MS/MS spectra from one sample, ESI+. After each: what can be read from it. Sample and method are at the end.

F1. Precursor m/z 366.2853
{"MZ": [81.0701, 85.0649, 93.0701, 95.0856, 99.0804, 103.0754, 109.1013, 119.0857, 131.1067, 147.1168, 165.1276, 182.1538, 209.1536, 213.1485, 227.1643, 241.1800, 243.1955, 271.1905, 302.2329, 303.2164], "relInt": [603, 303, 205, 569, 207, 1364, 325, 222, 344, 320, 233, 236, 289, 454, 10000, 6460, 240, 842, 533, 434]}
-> Best ion formula, uncertain: C18H40NO6+. Another ion of the same compound would help confirm this. Much of the strong signal is not assigned to this ion. RT = 10.2 min

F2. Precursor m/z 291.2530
{"MZ": [81.0701, 83.0857, 85.1014, 89.0598, 95.0857, 97.1013, 107.0855, 109.1012, 121.1010, 123.1167, 133.0861, 151.0966, 171.1172, 175.0577, 177.0738, 189.0735, 191.0897, 203.0891, 217.1044, 231.1203, 273.1848, 273.2207], "relInt": [1067, 1313, 4344, 10000, 1208, 1562, 1083, 811, 873, 811, 2530, 6221, 951, 1739, 1256, 3082, 904, 5078, 1776, 943, 1236, 1055], "label": ["C6H9+", "C6H11+", "C6H13+", "", "C7H11+", "C7H13+", "C8H11+", "C8H13+", "C9H13+", "C9H15+", "", "C6H15O4+", "", "", "", "", "", "", "", "", "", ""]}
-> Tentatively 2-[2-(2-decoxyethoxy)ethoxy]ethanol, CCCCCCCCCCOCCOCCOCCO or a related isomer (C16H34O4, [M+H]+). RT = 10.3 min.
Ranked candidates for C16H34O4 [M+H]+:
- 2-[2-(2-decoxyethoxy)ethoxy]ethanol, CCCCCCCCCCOCCOCCOCCO: 0.51
- 2-[2-[2-(8-methylnonoxy)ethoxy]ethoxy]ethanol, CC(C)CCCCCCCOCCOCCOCCO: 0.07
- 2-[2-[2-(3-methylnonoxy)ethoxy]ethoxy]ethanol, CCCCCCC(C)CCOCCOCCOCCO: 0.03
- 2-[2-[2-(7-methylnonoxy)ethoxy]ethoxy]ethanol, CCC(C)CCCCCCOCCOCCOCCO: 0.03
- none of these: 0.36

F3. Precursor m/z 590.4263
{"MZ": [85.1015, 87.0443, 89.0599, 121.0649, 124.9999, 131.0704, 133.0860, 147.0805, 169.0263, 175.0966, 177.1122, 209.1171, 221.1387, 247.2059, 253.1440, 297.1695, 379.2850], "relInt": [395, 926, 10000, 316, 221, 608, 9004, 382, 204, 205, 1973, 439, 436, 374, 373, 253, 245], "label": ["", "C4H7O2+", "", "", "", "C6H11O3+", "", "", "", "", "", "C12H17O3+", "", "", "", "", ""]}
-> Tentatively CCCCCCCCCc1ccc(OCCOCCOCCOCCOCCOCCOCCOCCO)cc1 or a related isomer (C31H56O9, [M+NH4]+). Class: Phenol ethers. RT = 10.4 min.
Ranked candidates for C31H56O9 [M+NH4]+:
- CCCCCCCCCc1ccc(OCCOCCOCCOCCOCCOCCOCCOCCO)cc1: 0.30
- CCCCCCC(C)(C)c1ccc(OCCOCCOCCOCCOCCOCCOCCOCCO)cc1: 0.20
- none of these: 0.50

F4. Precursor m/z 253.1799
{"MZ": [81.0701, 83.0857, 85.0650, 93.0699, 95.0856, 97.0650, 105.0702, 107.0855, 109.1014, 119.0858, 121.1015, 133.1011, 161.1323, 175.1485, 184.8890, 193.1221, 203.1433, 221.0963, 221.1176, 221.1532, 225.1849, 253.1806], "relInt": [3500, 1860, 2155, 2200, 3627, 2670, 3419, 3446, 2419, 3476, 2450, 3021, 4759, 2336, 5021, 3575, 2389, 10000, 3413, 2557, 5675, 6867], "label": ["C6H9+", "C6H11+", "C5H9O+", "C7H9+", "C7H11+", "C6H9O+", "C8H9+", "C8H11+", "C8H13+", "C9H11+", "C9H13+", "C10H13+", "C12H17+ (loss of C3H8O3)", "C13H19+ (loss of C2H6O3)", "", "C12H17O2+ (loss of C3H8O)", "C14H19O+ (loss of CH6O2)", "", "", "C14H21O2+ (loss of CH4O)", "C14H25O2+ (loss of CO)", "C15H25O3+ precursor"]}
-> The ion is C15H25O3+. RT = 10.5 min

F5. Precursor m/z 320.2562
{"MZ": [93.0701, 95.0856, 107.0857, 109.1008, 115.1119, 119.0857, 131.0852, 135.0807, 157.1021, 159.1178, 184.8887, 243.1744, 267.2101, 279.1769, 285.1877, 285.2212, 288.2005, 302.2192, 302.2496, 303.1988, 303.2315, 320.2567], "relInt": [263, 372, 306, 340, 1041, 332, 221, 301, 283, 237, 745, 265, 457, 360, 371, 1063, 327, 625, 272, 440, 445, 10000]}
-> The ion is C18H35NNaO2+. Another ion of the same compound would help confirm this. RT = 10.5 min

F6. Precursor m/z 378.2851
{"MZ": [81.0701, 83.0857, 93.0700, 95.0856, 109.1014, 111.0806, 113.0598, 127.0756, 129.0183, 131.0702, 133.1012, 145.0858, 151.1117, 157.0133, 168.1384, 185.0809, 189.1123, 228.1961, 243.1590, 259.1533, 297.2062, 329.2339], "relInt": [1494, 641, 1869, 1414, 1168, 684, 1379, 1054, 10000, 640, 1682, 986, 1349, 792, 764, 4553, 767, 1041, 2484, 1071, 1571, 642], "label": ["C6H9+", "C6H11+", "C7H9+", "C7H11+", "C8H13+", "C7H11O+", "C6H9O2+", "C7H11O2+", "C5H5O4+", "C6H11O3+", "C10H13+", "C7H13O3+", "C10H15O+", "", "C10H18NO+", "C9H13O4+", "C9H17O4+", "C13H26NO2+", "", "", "C17H29O4+ (loss of C2H11NO2)", ""]}
-> Ion C19H40NO6+, likely [M+NH4]+ of C19H36O6; structure open. This scan alone may not settle the call. RT = 10.6 min

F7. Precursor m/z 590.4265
{"MZ": [87.0442, 89.0598, 93.0699, 121.0648, 131.0703, 133.0860, 135.0804, 147.0807, 149.0962, 163.1117, 165.0912, 177.1124, 191.1070, 209.1177, 221.1390, 247.2058, 273.2211, 291.2321, 335.2581, 447.2592, 573.3990, 590.4302], "relInt": [1617, 10000, 342, 3005, 432, 6895, 355, 1299, 451, 596, 1842, 1654, 373, 583, 314, 2778, 295, 4180, 715, 992, 1835, 563], "label": ["C4H7O2+", "", "", "C8H9O+", "C6H11O3+", "", "", "C10H11O+", "C10H13O+", "C11H15O+", "C10H13O2+", "", "", "C12H17O3+", "", "C17H27O+", "", "C19H31O2+", "", "C22H39O9+", "C31H57O9+ (loss of NH3)", "C31H60NO9+ precursor"]}
-> Tentatively CCCCCCCCCc1ccc(OCCOCCOCCOCCOCCOCCOCCOCCO)cc1 or a related isomer (C31H56O9, [M+NH4]+). Class: Phenol ethers. RT = 10.7 min.
Ranked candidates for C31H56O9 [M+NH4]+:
- CCCCCCCCCc1ccc(OCCOCCOCCOCCOCCOCCOCCOCCO)cc1: 0.30
- CCCCCCC(C)(C)c1ccc(OCCOCCOCCOCCOCCOCCOCCOCCO)cc1: 0.20
- none of these: 0.50

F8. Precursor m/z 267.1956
{"MZ": [81.0700, 93.0699, 95.0857, 97.1011, 98.9843, 105.0700, 107.0857, 109.1015, 119.0857, 121.1015, 123.0804, 123.1167, 133.1010, 147.1167, 151.0756, 161.1326, 175.1485, 189.1640, 199.1478, 217.1586, 235.1693, 249.1855], "relInt": [3242, 4333, 4426, 2878, 10000, 2566, 3745, 3015, 3643, 3474, 1960, 1973, 4075, 2739, 2397, 2212, 5776, 2771, 1926, 3750, 4119, 3315], "label": ["C6H9+", "C7H9+", "C7H11+", "C7H13+", "", "C8H9+", "C8H11+", "C8H13+", "C9H11+", "C9H13+", "C8H11O+", "C9H15+", "C10H13+", "C11H15+", "C9H11O2+", "C12H17+", "C13H19+ (loss of C3H8O3)", "C14H21+ (loss of C2H6O3)", "C15H19+ (loss of CH8O3)", "C15H21O+ (loss of CH6O2)", "C15H23O2+ (loss of CH4O)", "C16H25O2+ (loss of H2O)"]}
-> Ion C16H27O3+, likely [M+H]+ of C16H26O3; structure open. RT = 10.7 min.
Ranked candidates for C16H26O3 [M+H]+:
- COC(=O)C=C(C)CCC=C(C)CCC1OC1(C)C: 0.16
- methyl 5-methoxytetradeca-6,8,11-trienoate, CCC=CCC=CC=CC(CCCC(=O)OC)OC: 0.03
- none of these: 0.81

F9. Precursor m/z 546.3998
{"MZ": [87.0441, 89.0598, 93.0700, 121.0648, 131.0703, 133.0860, 135.0804, 147.0805, 149.0963, 163.1118, 165.0911, 177.1124, 191.1067, 209.1173, 221.1376, 247.2057, 291.2320, 315.1810, 335.2578, 403.2329, 529.3736, 546.4017], "relInt": [1158, 10000, 525, 4150, 328, 6987, 379, 1160, 345, 525, 2769, 1665, 387, 1191, 303, 2976, 3459, 360, 782, 2131, 2335, 438], "label": ["C4H7O2+", "", "C7H9+", "C8H9O+", "", "", "", "C10H11O+", "", "C11H15O+", "C10H13O2+", "", "", "C12H17O3+", "", "C17H27O+", "C19H31O2+", "", "", "C20H35O8+", "C29H53O8+ (loss of NH3)", "C29H56NO8+ precursor"]}
-> Tentatively CCCCCCCCCc1ccc(OCCOCCOCCOCCOCCOCCOCCO)cc1 or a related isomer (C29H52O8, [M+NH4]+). Class: Benzene and substituted derivatives. RT = 10.7 min.
Ranked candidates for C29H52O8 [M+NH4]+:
- CCCCCCCCCc1ccc(OCCOCCOCCOCCOCCOCCOCCO)cc1: 0.22
- CCCCCCC(C)(C)c1ccc(OCCOCCOCCOCCOCCOCCOCCO)cc1: 0.18
- none of these: 0.60

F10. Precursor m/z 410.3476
{"MZ": [83.0857, 85.1013, 87.0442, 89.0599, 95.0856, 97.1014, 99.1169, 105.0336, 133.0860, 151.0966, 155.1796, 177.1123, 195.1225, 207.1021, 221.1179, 239.1492, 243.2319, 245.0472, 287.2593, 369.1730, 393.3215], "relInt": [245, 2031, 269, 10000, 222, 448, 307, 444, 6519, 537, 228, 1033, 571, 287, 710, 4463, 365, 371, 201, 337, 3398], "label": ["", "C6H13+", "", "", "", "C7H13+", "", "C7H5O+", "", "C6H15O4+", "", "", "C8H19O5+", "", "", "C10H23O6+", "", "", "", "", "C21H45O6+ (loss of NH3)"]}
-> Tentatively 2-[2-[2-[2-(2-undecoxyethoxy)ethoxy]ethoxy]ethoxy]ethanol, CCCCCCCCCCCOCCOCCOCCOCCOCCO or a related isomer (C21H44O6, [M+NH4]+). Class: Organooxygen compounds. RT = 10.7 min.
Ranked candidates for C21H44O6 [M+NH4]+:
- 2-[2-[2-[2-(2-undecoxyethoxy)ethoxy]ethoxy]ethoxy]ethanol, CCCCCCCCCCCOCCOCCOCCOCCOCCO: 0.65
- CC(C)CCCCCCCCOCCOCCOCCOCCOCCO: 0.05
- none of these: 0.30

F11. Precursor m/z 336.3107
{"MZ": [85.1013, 89.0598, 93.0698, 99.1170, 107.0702, 133.0860, 151.0966, 295.2103, 319.2844], "relInt": [2815, 7075, 219, 276, 423, 2186, 10000, 220, 2830], "label": ["C6H13+", "", "", "", "C4H11O3+", "", "C6H15O4+", "", "C18H39O4+ (loss of NH3)"]}
-> [M+NH4]+ of C18H38O4; probably Triethylene Glycol Monododecyl Ether, CCCCCCCCCCCCOCCOCCOCCO or a near isomer. Class: Organooxygen compounds. RT = 10.8 min.
Ranked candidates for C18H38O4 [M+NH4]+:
- Triethylene Glycol Monododecyl Ether, CCCCCCCCCCCCOCCOCCOCCO: 0.72
- 2-[2-[2-(10-methylundecoxy)ethoxy]ethoxy]ethanol, CC(C)CCCCCCCCCOCCOCCOCCO: 0.06
- 2-[2-[2-(3-methylundecoxy)ethoxy]ethoxy]ethanol, CCCCCCCCC(C)CCOCCOCCOCCO: 0.05
- 2-[2-[2-(9-methylundecoxy)ethoxy]ethoxy]ethanol, CCC(C)CCCCCCCCOCCOCCOCCO: 0.04
- 2-[2-[2-(5-methylundecoxy)ethoxy]ethoxy]ethanol, CCCCCCC(C)CCCCOCCOCCOCCO: 0.03
- none of these: 0.10

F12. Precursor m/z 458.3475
{"MZ": [85.1013, 87.0442, 89.0598, 91.0542, 93.0700, 119.0491, 121.0649, 133.0860, 135.0805, 147.0805, 149.0962, 163.1118, 165.0912, 177.1125, 209.1174, 227.1279, 247.2058, 271.1542, 291.2319, 315.1805, 335.2577, 441.3212], "relInt": [2593, 386, 9375, 296, 1015, 261, 8911, 7158, 515, 1208, 776, 407, 5303, 1028, 2301, 591, 1949, 436, 2512, 10000, 422, 3254], "label": ["C6H13+", "", "", "", "C7H9+", "", "C8H9O+", "", "C9H11O+", "C10H11O+", "C10H13O+", "C11H15O+", "C10H13O2+", "", "C12H17O3+", "C12H19O4+", "C17H27O+", "C14H23O5+", "", "C16H27O6+", "", "C25H45O6+ (loss of NH3)"]}
-> Tentatively CCCCCCCCCc1ccc(OCCOCCOCCOCCOCCO)cc1 or a related isomer (C25H44O6, [M+NH4]+). Class: Benzene and substituted derivatives. RT = 10.8 min.
Ranked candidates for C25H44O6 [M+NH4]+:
- CCCCCCC(C)(C)c1ccc(OCCOCCOCCOCCOCCO)cc1: 0.28
- CCCCCCCCCc1ccc(OCCOCCOCCOCCOCCO)cc1: 0.14
- none of these: 0.58

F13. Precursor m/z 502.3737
{"MZ": [85.1014, 87.0442, 89.0598, 91.0544, 93.0700, 119.0492, 121.0649, 133.0860, 135.0805, 147.0806, 149.0963, 163.1118, 165.0912, 177.1125, 209.1173, 247.2059, 271.1544, 291.2321, 315.1800, 335.2585, 359.2067, 485.3476], "relInt": [1906, 741, 10000, 334, 746, 383, 6187, 6606, 925, 1307, 1173, 719, 4636, 1589, 1525, 1718, 532, 3564, 298, 526, 4695, 2793], "label": ["C6H13+", "C4H7O2+", "", "", "C7H9+", "", "C8H9O+", "", "C9H11O+", "C10H11O+", "C10H13O+", "C11H15O+", "C10H13O2+", "", "C12H17O3+", "C17H27O+", "C14H23O5+", "", "", "", "C18H31O7+", "C27H49O7+ (loss of NH3)"]}
-> Tentatively CCCCCCCCCc1ccc(OCCOCCOCCOCCOCCOCCO)cc1 or a related isomer (C27H48O7, [M+NH4]+). Class: Benzene and substituted derivatives. RT = 10.8 min.
Ranked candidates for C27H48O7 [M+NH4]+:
- CCCCCCC(C)(C)c1ccc(OCCOCCOCCOCCOCCOCCO)cc1: 0.21
- CCCCCCCCCc1ccc(OCCOCCOCCOCCOCCOCCO)cc1: 0.14
- none of these: 0.65

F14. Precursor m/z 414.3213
{"MZ": [85.1013, 89.0598, 91.0542, 93.0700, 95.0493, 121.0649, 133.0860, 147.0805, 149.0964, 165.0911, 177.1123, 183.1015, 209.1173, 227.1278, 247.2057, 271.1542, 291.2317, 397.2953], "relInt": [1738, 5215, 245, 948, 279, 7817, 2671, 594, 243, 4956, 660, 479, 1231, 275, 391, 10000, 603, 1072], "label": ["C6H13+", "", "", "C7H9+", "", "C8H9O+", "", "C10H11O+", "", "C10H13O2+", "", "C10H15O3+", "C12H17O3+", "", "", "C14H23O5+", "", "C23H41O5+ (loss of NH3)"]}
-> Ion C23H44NO5+, likely [M+NH4]+ of C23H40O5; structure open. RT = 10.8 min.
Ranked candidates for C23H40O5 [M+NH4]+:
- CCCCCCC(C)(C)c1ccc(OCCOCCOCCOCCO)cc1: 0.30
- none of these: 0.70

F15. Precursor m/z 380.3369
{"MZ": [81.0700, 85.1014, 89.0598, 93.0698, 95.0855, 97.1012, 107.0705, 117.0546, 121.1015, 133.0860, 151.0962, 175.1486, 177.1116, 195.1229, 199.1326, 213.1483, 215.1646, 267.1955, 277.2175, 348.2891, 363.2662, 363.3109], "relInt": [325, 2177, 10000, 323, 529, 305, 837, 613, 338, 4360, 632, 387, 709, 7212, 1025, 720, 622, 1100, 272, 369, 283, 4810], "label": ["", "C6H13+", "", "", "C7H11+", "", "C4H11O3+", "C5H9O3+", "", "", "C6H15O4+", "", "", "C8H19O5+", "C11H19O3+", "", "", "", "", "", "", "C20H43O5+ (loss of NH3)"]}
-> [M+NH4]+ of C20H42O5; probably 3,6,9,12-Tetraoxatetracosan-1-ol, CCCCCCCCCCCCOCCOCCOCCOCCO or a near isomer. RT = 10.8 min.
Ranked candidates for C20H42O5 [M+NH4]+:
- 3,6,9,12-Tetraoxatetracosan-1-ol, CCCCCCCCCCCCOCCOCCOCCOCCO: 0.80
- 2-[2-[2-[2-(3-methylundecoxy)ethoxy]ethoxy]ethoxy]ethanol, CCCCCCCCC(C)CCOCCOCCOCCOCCO: 0.06
- none of these: 0.14

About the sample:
Source given for the study: environmental samples
MS platform: Q Exactive
Material: reef water dissolved organic matter
Setting: coral reef
Dataset: Moorea2021 Diel PearlJam Recharge
Repository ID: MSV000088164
